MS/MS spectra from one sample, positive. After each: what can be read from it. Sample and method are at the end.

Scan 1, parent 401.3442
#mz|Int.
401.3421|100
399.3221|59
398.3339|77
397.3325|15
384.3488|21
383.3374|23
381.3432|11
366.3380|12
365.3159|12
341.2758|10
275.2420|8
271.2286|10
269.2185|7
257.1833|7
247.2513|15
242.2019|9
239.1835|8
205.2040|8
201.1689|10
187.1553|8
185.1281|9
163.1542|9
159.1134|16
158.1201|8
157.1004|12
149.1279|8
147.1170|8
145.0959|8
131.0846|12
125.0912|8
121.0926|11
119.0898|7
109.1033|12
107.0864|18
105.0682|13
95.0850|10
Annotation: Tentative composition C27H45O2+. Retention 7.9 min.

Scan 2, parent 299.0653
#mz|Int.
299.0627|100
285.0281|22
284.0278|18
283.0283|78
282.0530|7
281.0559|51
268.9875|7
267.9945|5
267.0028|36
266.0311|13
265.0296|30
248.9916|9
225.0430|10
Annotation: Reads as metal adduct ion. (p = 0.75). Retention 8.0 min.

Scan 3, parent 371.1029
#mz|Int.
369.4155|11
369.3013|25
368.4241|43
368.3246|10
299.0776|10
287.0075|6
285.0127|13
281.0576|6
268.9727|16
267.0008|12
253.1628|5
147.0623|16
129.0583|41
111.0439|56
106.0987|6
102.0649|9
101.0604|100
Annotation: Reads as siloxane background ion. This scan alone may not settle the call. (p = 0.93). Retention 8.0 min.

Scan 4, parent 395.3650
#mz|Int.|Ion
395.3648|100|C29H47+ precursor
301.2902|8|C22H37+ (C7H10 lost)
275.2713|9|C20H35+
255.2089|10|C19H27+
247.2418|6|C18H31+
241.1969|9|C18H25+
227.1784|8|C17H23+
213.1663|10|C16H21+
199.1481|12|C15H19+
185.1322|10|C14H17+
175.1484|5|C13H19+
173.1340|8|C13H17+
161.1331|8|C12H17+
160.1208|5|
159.1158|37|C12H15+
157.0997|16|C12H13+
147.1155|31|C11H15+
146.1043|7|
145.1005|57|C11H13+
143.0864|8|C11H11+
137.1324|5|C10H17+
135.1165|9|C10H15+
133.1014|27|C10H13+
131.0864|30|C10H11+
129.0699|7|C10H9+
123.1167|10|C9H15+
121.1008|7|C9H13+
119.0847|13|C9H11+
117.0692|16|C9H9+
111.1157|5|C8H15+
109.1009|17|C8H13+
107.0842|16|C8H11+
105.0683|21|C8H9+
95.0846|18|C7H11+
93.0696|9|C7H9+
91.0543|12|C7H7+
Annotation: Tentative composition C29H47+. (p = 0.88). Retention 8.2 min.
Ranked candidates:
- Ikshusterol, CCC(CCC(C)C1CCC2C3C(O)C=C4CC(O)CCC4(C)C3CCC12C)C(C)C as [M+H-2H2O]+, p=19%
- Stigmast-4-ene-3,6-diol, CCC(CCC(C)C1CCC2C3CC(O)C4=CC(O)CCC4(C)C3CCC12C)C(C)C as [M+H-2H2O]+, p=4%
- CCC(CCC(C)C1CCC2C3C=CC4=CC=CCC4(C)C3CCC12C)C(C)C as [M+H]+, p=4%
- not listed, p=73%

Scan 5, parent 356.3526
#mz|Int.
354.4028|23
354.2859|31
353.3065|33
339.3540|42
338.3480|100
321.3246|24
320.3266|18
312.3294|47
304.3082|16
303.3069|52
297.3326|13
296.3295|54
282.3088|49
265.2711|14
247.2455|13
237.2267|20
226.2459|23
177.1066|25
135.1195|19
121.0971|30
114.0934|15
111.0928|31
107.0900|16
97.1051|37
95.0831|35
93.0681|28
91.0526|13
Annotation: Tentative composition C22H46NO2+. Retention 8.2 min.

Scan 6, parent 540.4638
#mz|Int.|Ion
540.4612|100|C32H62NO5+ precursor
538.4268|17|
537.4125|27|
524.4503|3|
523.4583|21|
522.4518|52|C32H60NO4+ (H2O lost)
504.4431|5|C32H58NO3+ (2 H2O lost)
492.4506|2|
486.4122|2|C28H56NO5+ (C4H6 lost)
384.3923|3|
378.3771|4|C25H48NO+
368.3311|2|
366.3720|2|C24H48NO+
310.3102|2|C20H40NO+
299.0676|2|
284.2940|3|C18H38NO+
283.2878|3|
282.2827|9|C18H36NO+
281.3077|2|
270.2796|4|C17H36NO+
174.1128|14|C8H16NO3+
157.1064|2|
156.1014|13|C8H14NO2+
144.1051|2|
139.0794|5|
138.0937|17|
126.0931|3|C7H12NO+
121.0671|3|
120.0845|2|
112.0768|3|C6H10NO+
110.0982|2|
108.0803|3|C7H10N+
100.0772|2|C5H10NO+
95.0505|4|C6H7O+
94.0657|2|
93.0701|4|C7H9+
Annotation: Tentative composition C32H62NO5+. (p = 0.61). Retention 8.3 min.

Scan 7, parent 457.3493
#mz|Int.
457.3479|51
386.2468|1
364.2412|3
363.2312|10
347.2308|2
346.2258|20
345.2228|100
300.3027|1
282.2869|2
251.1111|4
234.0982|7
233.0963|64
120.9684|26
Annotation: [M+Na]+ of C24H51O4P, probably Tris(2-ethylhexyl)phosphate, CCCCC(CC)COP(=O)(OCC(CC)CCCC)OCC(CC)CCCC. Retention 8.5 min.

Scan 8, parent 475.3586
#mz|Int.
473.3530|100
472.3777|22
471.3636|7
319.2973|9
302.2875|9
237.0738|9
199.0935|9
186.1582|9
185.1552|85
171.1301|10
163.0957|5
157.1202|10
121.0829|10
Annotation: Tentative composition C24H53NaO5P+. This ion alone may not settle the call. Retention 8.6 min.

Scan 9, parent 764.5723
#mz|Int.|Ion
764.5683|100|C42H79NNaO9+ precursor
762.5956|1|
761.5278|1|
760.5455|1|
748.5488|1|
727.4854|1|
705.5150|1|
605.4470|1|
602.5193|1|
585.5013|1|
584.5027|1|C36H67NNaO3+
579.3577|1|C30H52NaO9+
562.4325|1|C30H60NO8+
519.2469|1|
487.3620|1|
485.3597|1|C29H50NaO4+
483.3113|1|
482.3108|3|
453.2332|1|
367.2046|1|
351.2254|1|
348.2890|2|
341.2645|1|C18H38NaO4+
327.0738|1|
301.2444|1|
298.2716|1|C18H36NO2+
282.2932|1|
255.2241|1|
185.0488|1|
Annotation: Tentatively the lipid HexCer 36:2;O3 (C42H79NO9, [M+Na]+). This ion alone may not settle the call. (p = 0.69). Retention 8.9 min.

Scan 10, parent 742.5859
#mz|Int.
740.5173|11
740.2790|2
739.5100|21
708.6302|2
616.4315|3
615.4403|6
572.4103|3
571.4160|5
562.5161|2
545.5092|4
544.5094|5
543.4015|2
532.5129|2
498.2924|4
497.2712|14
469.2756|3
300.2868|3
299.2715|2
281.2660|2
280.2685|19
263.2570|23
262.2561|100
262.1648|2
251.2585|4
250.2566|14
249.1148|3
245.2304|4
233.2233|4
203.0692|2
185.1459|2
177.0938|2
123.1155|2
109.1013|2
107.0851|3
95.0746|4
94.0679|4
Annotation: Likely formula C42H79NO9 ([M+H]+, ion C42H80NO9+). Retention 8.9 min.

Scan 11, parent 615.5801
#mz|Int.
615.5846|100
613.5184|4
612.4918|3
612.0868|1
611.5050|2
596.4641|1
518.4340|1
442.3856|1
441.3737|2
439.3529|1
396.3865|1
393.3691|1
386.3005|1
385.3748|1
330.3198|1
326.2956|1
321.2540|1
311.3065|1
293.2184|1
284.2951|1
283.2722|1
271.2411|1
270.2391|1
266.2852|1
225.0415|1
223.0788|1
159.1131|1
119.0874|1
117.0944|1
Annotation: Tentative composition C38H76N2NaO2+. This ion alone may not settle the call. Retention 9.0 min.

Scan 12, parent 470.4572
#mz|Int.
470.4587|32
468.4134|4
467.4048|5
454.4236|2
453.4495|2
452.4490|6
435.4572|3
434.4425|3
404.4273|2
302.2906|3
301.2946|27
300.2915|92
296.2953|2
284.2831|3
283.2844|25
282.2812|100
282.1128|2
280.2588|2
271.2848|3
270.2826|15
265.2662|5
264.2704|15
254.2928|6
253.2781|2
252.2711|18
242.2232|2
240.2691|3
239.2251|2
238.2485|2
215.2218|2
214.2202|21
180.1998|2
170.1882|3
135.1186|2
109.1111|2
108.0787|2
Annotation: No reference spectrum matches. Ranked ion formulas (unconfirmed): C29H60NO3+ 0.87. If right, neutral C29H59NO3, [M+H]+. Under C29H60NO3+: fragment formulas: 452.4490 C29H58NO2+, 300.2915 C18H38NO2+, 282.2812 C18H36NO+, 270.2826 C17H36NO+, 252.2711 C17H34N+. Retention 9.1 min.

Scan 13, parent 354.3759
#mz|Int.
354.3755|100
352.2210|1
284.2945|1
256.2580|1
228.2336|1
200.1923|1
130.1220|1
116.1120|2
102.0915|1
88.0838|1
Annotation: Tentative composition C23H48NO+. Retention 9.1 min.

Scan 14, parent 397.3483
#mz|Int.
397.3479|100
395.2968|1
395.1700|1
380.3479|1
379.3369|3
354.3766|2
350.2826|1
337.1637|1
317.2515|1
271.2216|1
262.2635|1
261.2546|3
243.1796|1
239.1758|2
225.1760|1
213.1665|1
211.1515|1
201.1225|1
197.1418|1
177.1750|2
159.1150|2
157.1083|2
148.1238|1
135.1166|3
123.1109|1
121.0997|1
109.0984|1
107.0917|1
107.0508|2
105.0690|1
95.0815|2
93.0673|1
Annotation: Tentative composition C28H45O+. Retention 9.1 min.

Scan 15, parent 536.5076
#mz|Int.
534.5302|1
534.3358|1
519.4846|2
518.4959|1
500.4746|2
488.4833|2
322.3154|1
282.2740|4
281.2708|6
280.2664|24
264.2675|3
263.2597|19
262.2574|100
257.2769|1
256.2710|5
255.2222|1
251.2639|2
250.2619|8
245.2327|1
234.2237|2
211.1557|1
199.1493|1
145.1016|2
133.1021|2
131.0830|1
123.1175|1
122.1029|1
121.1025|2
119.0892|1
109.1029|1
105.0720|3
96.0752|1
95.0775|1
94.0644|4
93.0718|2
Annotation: The ion is C34H66NO3+. Much of the strong signal is not assigned to this ion. Retention 9.4 min.

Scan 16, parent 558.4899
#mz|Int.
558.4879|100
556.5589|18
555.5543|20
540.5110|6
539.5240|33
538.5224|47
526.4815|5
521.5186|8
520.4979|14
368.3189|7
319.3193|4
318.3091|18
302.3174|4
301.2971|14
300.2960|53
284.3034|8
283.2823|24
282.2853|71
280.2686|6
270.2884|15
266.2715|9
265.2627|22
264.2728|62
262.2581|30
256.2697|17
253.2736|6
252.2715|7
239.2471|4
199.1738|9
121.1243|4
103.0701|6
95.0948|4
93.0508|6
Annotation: The ion is C34H65NNaO3+. This ion alone may not settle the call. Much of the strong signal is not assigned to this ion. Retention 9.4 min.

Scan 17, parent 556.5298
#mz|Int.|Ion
556.5336|25|C34H70NO4+ precursor
553.4803|10|
553.3176|6|
540.5477|7|
539.5217|34|
538.5240|100|C34H68NO3+ (H2O lost)
536.5082|6|
521.5157|8|
520.5098|24|C34H66NO2+ (2 H2O lost)
368.3170|15|
328.2786|8|
326.3039|7|C20H40NO2+
319.3027|6|
318.3058|36|
312.3045|9|
311.2905|7|
302.2963|8|
301.2966|16|
300.2916|87|C18H38NO2+
298.2732|8|C18H36NO2+
283.2722|24|
282.2810|100|C18H36NO+
280.2780|12|
270.2825|19|C17H36NO+
265.2616|45|
264.2709|94|C18H34N+
262.2631|8|
257.2707|20|
256.2634|31|C16H34NO+
255.2396|22|
252.2769|17|
199.1663|10|
133.1014|8|C10H13+
130.0873|7|C6H12NO2+
109.1089|8|
96.0831|7|
Annotation: Probably Cer 34:0;O3, C34H69NO4, as [M+H]+. (p = 0.77). Retention 9.5 min.

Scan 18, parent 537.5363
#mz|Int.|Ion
310.3073|1|
300.3110|3|
299.3067|14|C18H39N2O+
284.2853|2|
283.2859|17|
282.2821|100|C18H36NO+
281.2987|12|C18H37N2+
Annotation: [M+H]+ of C34H68N2O2; a weak lead is N-[2-(hexadecanoylamino)ethyl]hexadecanamide, CCCCCCCCCCCCCCCC(=O)NCCNC(=O)CCCCCCCCCCCCCCC or something close to it. Likely class: Fatty Acyls. (p = 0.68). Retention 9.6 min.
Ranked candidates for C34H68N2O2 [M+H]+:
- N-[2-(hexadecanoylamino)ethyl]hexadecanamide, CCCCCCCCCCCCCCCC(=O)NCCNC(=O)CCCCCCCCCCCCCCC, p=68%
- not listed, p=32%

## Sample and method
Organism listed for the study: Actinomyces
Instrument: micrOTOF-Q II
Treatment: co-culture of two strains
Study: Marine Actinos including LomC and Lym standards
Accession: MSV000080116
